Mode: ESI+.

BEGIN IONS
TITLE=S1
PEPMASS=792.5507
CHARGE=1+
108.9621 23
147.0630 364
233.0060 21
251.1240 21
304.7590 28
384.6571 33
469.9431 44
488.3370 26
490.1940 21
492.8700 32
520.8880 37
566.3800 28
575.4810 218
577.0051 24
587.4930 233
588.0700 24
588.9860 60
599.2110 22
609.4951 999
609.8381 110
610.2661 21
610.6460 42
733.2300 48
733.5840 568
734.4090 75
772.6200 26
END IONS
Ion formula probably C43H80NNaO8P+. This ion alone may not settle the call. RT = 10.1 min

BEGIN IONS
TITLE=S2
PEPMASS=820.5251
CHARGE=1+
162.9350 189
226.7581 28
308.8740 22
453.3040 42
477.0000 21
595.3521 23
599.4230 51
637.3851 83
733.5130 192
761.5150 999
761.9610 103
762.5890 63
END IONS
Ion formula probably C44H80KNO8P+. This ion alone may not settle the call. RT = 9.4 min

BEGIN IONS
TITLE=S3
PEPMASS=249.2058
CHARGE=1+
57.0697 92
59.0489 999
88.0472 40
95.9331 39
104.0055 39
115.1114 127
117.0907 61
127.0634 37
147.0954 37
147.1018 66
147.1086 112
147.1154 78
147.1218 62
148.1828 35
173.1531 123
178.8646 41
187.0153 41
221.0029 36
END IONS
Ion formula probably C13H29O4+. The call may need more than this one scan. RT = 10.3 min.
Fragment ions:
173.1531 C10H21O2+
147.1018 C7H15O3+
117.0907 C6H13O2+
115.1114 C7H15O+
59.0489 C3H7O+
57.0697 C4H9+

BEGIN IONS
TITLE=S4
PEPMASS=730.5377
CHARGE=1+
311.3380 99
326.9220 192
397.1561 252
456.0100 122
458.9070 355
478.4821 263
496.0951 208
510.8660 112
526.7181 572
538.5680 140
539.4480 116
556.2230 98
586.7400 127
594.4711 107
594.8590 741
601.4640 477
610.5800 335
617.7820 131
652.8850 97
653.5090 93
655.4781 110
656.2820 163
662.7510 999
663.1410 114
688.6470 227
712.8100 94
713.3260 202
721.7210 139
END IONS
Ion formula probably C40H77NO8P+. Some main peaks are unassigned, so the spectrum may be mixed. RT = 9.2 min

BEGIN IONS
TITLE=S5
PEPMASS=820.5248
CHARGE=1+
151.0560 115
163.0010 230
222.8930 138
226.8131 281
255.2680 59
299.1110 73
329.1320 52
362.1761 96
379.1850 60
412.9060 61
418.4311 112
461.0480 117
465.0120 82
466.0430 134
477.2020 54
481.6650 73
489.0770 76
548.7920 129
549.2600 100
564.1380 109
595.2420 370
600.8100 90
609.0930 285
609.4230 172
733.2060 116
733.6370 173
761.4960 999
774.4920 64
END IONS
Ion formula probably C44H80KNO8P+. This ion alone may not settle the call. RT = 9.8 min

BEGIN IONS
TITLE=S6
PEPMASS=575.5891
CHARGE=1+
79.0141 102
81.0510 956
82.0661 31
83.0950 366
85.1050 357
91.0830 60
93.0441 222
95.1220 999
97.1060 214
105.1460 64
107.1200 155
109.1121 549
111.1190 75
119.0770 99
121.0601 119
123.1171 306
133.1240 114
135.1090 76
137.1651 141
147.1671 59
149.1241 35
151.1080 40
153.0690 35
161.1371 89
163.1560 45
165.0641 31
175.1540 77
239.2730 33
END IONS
Low-mass fragments fit 123.1171 C9H15+, 93.0441 C5H5N2+. RT = 9.4 min

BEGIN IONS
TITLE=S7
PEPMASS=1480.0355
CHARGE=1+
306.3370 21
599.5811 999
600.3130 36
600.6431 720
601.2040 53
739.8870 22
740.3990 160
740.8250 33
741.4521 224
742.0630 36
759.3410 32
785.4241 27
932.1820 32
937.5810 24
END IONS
Ion formula probably C82H149N2O16P2+. This ion alone may not settle the call. Some main peaks are unassigned, so the spectrum may be mixed. RT = 10.0 min

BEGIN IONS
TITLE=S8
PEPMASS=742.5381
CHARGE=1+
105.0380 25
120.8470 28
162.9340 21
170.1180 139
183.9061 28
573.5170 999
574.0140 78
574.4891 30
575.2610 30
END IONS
Composition C41H77NO8P+; not identified further. This scan alone may not settle the call. RT = 9.5 min

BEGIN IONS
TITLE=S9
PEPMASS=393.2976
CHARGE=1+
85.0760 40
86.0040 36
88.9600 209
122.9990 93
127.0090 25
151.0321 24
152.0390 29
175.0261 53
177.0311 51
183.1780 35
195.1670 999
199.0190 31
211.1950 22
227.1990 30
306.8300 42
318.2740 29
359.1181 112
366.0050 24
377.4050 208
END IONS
Ion formula probably C22H42NaO4+. This ion alone may not settle the call. Some main peaks are unassigned, so the spectrum may be mixed. RT = 9.2 min

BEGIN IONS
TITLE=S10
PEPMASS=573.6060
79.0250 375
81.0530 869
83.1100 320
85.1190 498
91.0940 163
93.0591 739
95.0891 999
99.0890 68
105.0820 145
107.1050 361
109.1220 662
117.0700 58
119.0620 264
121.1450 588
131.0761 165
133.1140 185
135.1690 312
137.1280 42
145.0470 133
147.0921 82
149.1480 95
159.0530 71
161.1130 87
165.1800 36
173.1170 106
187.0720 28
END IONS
Low-mass fragments fit 173.1170 C9H17O3+, 117.0700 C9H9+. RT = 10.0 min

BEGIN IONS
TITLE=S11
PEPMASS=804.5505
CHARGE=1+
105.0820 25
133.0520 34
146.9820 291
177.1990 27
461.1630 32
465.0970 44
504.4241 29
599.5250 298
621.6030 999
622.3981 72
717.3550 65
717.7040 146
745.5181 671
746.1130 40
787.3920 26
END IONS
Ion C44H80NNaO8P+, likely [M+Na]+ of C44H80NO8P; structure open. Class: Glycerophospholipids. This scan alone may not settle the call. RT = 9.9 min.
Fragment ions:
146.9820 C2H5NaO4P+

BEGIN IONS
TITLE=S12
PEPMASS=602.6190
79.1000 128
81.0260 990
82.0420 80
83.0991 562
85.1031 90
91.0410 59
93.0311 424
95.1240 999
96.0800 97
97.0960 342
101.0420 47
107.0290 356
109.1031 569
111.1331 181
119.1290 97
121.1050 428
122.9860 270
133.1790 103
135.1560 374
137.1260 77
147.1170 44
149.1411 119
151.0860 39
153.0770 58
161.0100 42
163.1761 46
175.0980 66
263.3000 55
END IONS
Low-mass fragments fit 153.0770 C6H9N4O+, 119.1290 C4H15N4+. RT = 9.5 min

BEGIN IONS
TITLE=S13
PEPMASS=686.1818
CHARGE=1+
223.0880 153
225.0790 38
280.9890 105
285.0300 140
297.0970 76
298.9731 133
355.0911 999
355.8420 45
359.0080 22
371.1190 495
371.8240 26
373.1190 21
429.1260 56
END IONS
Reads as siloxane background ion. This scan alone may not settle the call. RT = 9.3 min

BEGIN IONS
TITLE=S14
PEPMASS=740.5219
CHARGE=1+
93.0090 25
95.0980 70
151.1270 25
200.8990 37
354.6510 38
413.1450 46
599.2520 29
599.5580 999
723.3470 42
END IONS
Ion formula probably C41H75NO8P+. RT = 10.4 min

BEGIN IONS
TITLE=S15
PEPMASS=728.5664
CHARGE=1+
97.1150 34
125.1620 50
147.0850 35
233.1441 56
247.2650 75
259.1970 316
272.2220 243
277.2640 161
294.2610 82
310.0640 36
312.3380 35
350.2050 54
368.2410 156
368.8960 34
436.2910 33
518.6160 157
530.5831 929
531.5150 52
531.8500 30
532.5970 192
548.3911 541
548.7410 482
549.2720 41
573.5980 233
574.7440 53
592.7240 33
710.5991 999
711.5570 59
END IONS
Ion formula probably C41H78NO9+. This scan alone may not settle the call. RT = 10.1 min

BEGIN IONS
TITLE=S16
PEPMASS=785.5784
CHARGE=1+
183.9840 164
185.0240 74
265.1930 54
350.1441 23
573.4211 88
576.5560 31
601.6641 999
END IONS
Ion formula probably C43H82N2O8P+. This ion alone may not settle the call. Some main peaks are unassigned, so the spectrum may be mixed. RT = 9.3 min

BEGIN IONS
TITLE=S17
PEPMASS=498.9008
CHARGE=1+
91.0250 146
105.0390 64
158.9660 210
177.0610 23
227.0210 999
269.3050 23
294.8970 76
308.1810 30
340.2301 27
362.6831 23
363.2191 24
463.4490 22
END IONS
Reads as inorganic or metal-containing ion. This scan alone may not settle the call. RT = 10.3 min

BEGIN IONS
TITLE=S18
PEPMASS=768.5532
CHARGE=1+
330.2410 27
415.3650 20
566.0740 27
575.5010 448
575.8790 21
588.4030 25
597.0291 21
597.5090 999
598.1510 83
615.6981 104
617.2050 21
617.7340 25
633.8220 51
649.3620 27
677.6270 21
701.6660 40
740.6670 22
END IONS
Ion formula probably C43H79NO8P+. RT = 9.3 min

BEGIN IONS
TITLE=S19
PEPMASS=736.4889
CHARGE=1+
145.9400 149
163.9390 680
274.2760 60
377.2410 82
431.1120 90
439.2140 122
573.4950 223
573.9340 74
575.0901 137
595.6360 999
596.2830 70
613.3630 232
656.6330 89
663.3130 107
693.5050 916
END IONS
Ion formula probably C39H72NNaO8P+. This ion alone may not settle the call. RT = 9.5 min

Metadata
Source: Komagataella phaffii
Instrument: Orbitrap ID-X
Study design: Lipidomics of the yeast Komagataella phaffii by reverse-phase LC-MS/MS and MSn on an Orbitrap ID-X. The data set serves lipid annotation using MS3 fragmentation; no experimental groups are compared.
This injection: method: reverse phase, positive mode, MSn (MS3) on Orbitrap ID-X; material: yeast cells
Study: Komagataella phaffii lipids RP IDX
